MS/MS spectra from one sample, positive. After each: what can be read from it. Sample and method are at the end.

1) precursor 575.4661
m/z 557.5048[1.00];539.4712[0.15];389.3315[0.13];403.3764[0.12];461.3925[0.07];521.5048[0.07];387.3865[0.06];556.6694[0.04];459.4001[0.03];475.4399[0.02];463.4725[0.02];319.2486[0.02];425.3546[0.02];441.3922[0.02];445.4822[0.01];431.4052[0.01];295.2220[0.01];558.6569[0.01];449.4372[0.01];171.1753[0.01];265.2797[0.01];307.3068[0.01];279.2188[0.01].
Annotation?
The ion is C36H63O5+. A better scan would help confirm this. Some main peaks are unassigned, so the spectrum may be mixed. RT 8.4 min.

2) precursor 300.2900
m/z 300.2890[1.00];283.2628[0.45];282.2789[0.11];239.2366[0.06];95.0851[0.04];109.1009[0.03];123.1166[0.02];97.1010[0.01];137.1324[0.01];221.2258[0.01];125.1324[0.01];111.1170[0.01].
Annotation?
Likely Palmitoylethanolamide, CCCCCCCCCCCCCCCC(=O)NCCO or a close isomer (C18H37NO2, [M+H]+). Class: Organonitrogen compounds. Confidence 0.74. RT 8.8 min.
Peak assignments: 300.2890 C18H38NO2+ precursor; 283.2628 C18H35O2+ loss of NH3; 282.2789 C18H36NO+ loss of H2O; 239.2366 C16H31O+ loss of C2H7NO; 123.1166 C9H15+ loss of C9H23NO2; 109.1009 C8H13+ loss of C10H25NO2; 95.0851 C7H11+
Structure candidates for C18H37NO2 [M+H]+, most likely first: Palmitoylethanolamide, CCCCCCCCCCCCCCCC(=O)NCCO, p=74%; 2-aminoethyl hexadecanoate, CCCCCCCCCCCCCCCC(=O)OCCN, p=4%; something else, p=22%

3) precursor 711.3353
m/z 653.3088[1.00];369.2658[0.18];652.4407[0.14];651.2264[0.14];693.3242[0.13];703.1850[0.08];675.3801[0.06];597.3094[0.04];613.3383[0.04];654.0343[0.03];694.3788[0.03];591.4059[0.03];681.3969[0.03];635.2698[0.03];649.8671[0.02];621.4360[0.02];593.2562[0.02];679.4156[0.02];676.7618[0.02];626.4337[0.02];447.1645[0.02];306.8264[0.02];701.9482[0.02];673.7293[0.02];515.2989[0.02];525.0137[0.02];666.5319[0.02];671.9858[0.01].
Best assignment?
Precursor loses H2O to 693.3242. Ranked ion formulas (unconfirmed): C38H46F3N4O6+ 0.90. Top candidate: [M+H]+ of C38H45F3N4O6. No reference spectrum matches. RT 9.7 min.

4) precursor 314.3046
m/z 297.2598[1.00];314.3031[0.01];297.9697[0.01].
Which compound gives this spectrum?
Ion formula probably C19H40NO2+. Some main peaks are unassigned, so the spectrum may be mixed. RT 9.8 min.

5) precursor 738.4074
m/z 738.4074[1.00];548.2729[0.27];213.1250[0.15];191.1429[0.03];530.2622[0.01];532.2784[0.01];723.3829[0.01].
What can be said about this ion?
Ranked ion formulas (unconfirmed): C42H57N3NaO7+ 0.11. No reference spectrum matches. RT 9.9 min.

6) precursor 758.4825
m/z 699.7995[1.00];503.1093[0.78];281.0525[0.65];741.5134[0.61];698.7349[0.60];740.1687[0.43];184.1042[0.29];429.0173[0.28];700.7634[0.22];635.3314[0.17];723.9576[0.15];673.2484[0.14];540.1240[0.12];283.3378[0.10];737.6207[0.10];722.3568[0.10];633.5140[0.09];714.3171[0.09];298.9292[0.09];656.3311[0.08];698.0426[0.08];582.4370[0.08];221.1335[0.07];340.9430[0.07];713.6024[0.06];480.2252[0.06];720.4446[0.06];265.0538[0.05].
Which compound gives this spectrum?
Ion formula probably C44H64N5O6+. This ion alone may not settle the call. RT 10.5 min.

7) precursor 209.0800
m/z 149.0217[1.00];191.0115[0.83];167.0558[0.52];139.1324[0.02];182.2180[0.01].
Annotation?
Ion formula probably C11H13O4+. Some main peaks are unassigned, so the spectrum may be mixed. RT 10.7 min.

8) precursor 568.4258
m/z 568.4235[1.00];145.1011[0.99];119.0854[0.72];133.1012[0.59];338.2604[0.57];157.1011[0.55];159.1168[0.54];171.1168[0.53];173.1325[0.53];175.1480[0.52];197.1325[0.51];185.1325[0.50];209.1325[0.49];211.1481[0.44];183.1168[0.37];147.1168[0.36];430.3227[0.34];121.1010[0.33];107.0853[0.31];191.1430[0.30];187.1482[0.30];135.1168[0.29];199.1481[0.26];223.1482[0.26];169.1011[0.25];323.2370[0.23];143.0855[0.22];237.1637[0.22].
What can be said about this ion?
By mass alone: 173.1325 C13H17+, 171.1168 C13H15+, 169.1011 C13H13+, 159.1168 C12H15+, 157.1011 C12H13+, 147.1168 C11H15+, 145.1011 C11H13+, 143.0855 C11H11+, 135.1168 C10H15+, 133.1012 C10H13+, 121.1010 C9H13+, 119.0854 C9H11+, 107.0853 C8H11+. Ranked ion formulas (unconfirmed): C36H59NO2P+ 0.16. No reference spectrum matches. RT 11.2 min.

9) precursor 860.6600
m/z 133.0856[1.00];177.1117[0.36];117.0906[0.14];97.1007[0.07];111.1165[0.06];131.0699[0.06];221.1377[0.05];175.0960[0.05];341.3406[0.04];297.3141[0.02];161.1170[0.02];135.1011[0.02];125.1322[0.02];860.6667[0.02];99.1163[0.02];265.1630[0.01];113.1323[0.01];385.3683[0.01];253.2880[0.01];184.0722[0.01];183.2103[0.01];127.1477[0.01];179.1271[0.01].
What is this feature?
Tentatively CCCCCCCCCCCCCCCCCCOCCOCCOCCOCCOCCOCCOCCOCCOCCOCCOCCOCCOCCO or a related isomer (C44H90O14, [M+NH4]+). Class: Organooxygen compounds. Confidence 0.54. RT 11.4 min.
Peak assignments: 860.6667 C44H94NO14+ precursor; 221.1377 C10H21O5+; 177.1117 C8H17O4+; 175.0960 C8H15O4+; 133.0856 C6H13O3+; 131.0699 C6H11O3+; 117.0906 C6H13O2+; 111.1165 C8H15+; 97.1007 C7H13+
Structure candidates for C44H90O14 [M+NH4]+, most likely first: CCCCCCCCCCCCCCCCCCOCCOCCOCCOCCOCCOCCOCCOCCOCCOCCOCCOCCOCCO, p=54%; something else, p=46%

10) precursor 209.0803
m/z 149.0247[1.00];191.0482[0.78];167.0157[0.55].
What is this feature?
Ion formula probably C11H13O4+. A better scan would help confirm this. Some main peaks are unassigned, so the spectrum may be mixed. RT 11.8 min.

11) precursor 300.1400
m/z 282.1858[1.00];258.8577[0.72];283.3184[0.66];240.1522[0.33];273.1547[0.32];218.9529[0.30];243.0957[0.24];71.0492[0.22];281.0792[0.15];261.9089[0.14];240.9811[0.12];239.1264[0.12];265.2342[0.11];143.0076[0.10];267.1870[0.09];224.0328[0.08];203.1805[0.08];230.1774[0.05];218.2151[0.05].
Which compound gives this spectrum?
Ion formula probably C10H18N7O4+. Some main peaks are unassigned, so the spectrum may be mixed. RT 12.4 min.

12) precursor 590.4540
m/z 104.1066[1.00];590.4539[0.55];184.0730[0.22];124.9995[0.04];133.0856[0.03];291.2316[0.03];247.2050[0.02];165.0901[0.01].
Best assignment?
Tentatively the lipid LPC O-24:2 (C32H64NO6P, [M+H]+). Confidence 0.67. RT 12.6 min.
Peak assignments: 590.4539 C32H65NO6P+ precursor; 184.0730 C5H15NO4P+; 104.1066 C5H14NO+

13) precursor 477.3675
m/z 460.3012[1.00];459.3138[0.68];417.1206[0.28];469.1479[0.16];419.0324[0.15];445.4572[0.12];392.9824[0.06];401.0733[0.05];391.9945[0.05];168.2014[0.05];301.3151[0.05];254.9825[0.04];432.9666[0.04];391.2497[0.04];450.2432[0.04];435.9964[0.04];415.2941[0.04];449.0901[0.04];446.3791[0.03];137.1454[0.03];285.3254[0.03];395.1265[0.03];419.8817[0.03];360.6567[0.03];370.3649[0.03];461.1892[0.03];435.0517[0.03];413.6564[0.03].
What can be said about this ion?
Ion formula probably C28H49N2O4+. A better scan would help confirm this. Some main peaks are unassigned, so the spectrum may be mixed. RT 13.3 min.

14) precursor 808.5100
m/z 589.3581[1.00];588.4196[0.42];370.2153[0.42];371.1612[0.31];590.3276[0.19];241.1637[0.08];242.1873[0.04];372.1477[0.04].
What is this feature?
Ion formula probably C48H69N3NaO6+. What was isolated is the M+2 isotope of that ion. Confidence 0.53. RT 14.2 min.

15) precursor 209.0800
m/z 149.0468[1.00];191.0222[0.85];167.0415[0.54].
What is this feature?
Reads as siloxane background ion. Confidence 0.95. RT 14.6 min.

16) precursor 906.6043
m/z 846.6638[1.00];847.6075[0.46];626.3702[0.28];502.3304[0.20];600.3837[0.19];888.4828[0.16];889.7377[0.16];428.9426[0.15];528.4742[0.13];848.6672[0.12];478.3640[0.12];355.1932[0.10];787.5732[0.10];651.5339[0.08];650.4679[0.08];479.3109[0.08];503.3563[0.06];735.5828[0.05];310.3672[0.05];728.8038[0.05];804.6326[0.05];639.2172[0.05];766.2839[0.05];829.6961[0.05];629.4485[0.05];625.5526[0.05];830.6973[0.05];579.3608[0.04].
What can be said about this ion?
Ion formula probably C47H89NO13P+. This ion alone may not settle the call. RT 18.0 min.

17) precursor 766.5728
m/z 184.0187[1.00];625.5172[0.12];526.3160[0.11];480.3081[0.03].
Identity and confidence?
The ion is C44H81NO7P+. Some main peaks are unassigned, so the spectrum may be mixed. RT 19.5 min.

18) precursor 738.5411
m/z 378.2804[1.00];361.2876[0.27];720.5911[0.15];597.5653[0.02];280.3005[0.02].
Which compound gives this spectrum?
The ion is C42H77NO7P+. A better scan would help confirm this. RT 21.0 min.

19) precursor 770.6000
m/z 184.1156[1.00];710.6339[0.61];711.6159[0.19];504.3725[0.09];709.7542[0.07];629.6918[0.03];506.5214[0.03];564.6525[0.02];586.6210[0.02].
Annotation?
Ion formula probably C44H85NO7P+. A better scan would help confirm this. Some main peaks are unassigned, so the spectrum may be mixed. RT 21.4 min.

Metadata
Sample origin: Homo sapiens
Acquired on: LTQ Velos ETD
Sample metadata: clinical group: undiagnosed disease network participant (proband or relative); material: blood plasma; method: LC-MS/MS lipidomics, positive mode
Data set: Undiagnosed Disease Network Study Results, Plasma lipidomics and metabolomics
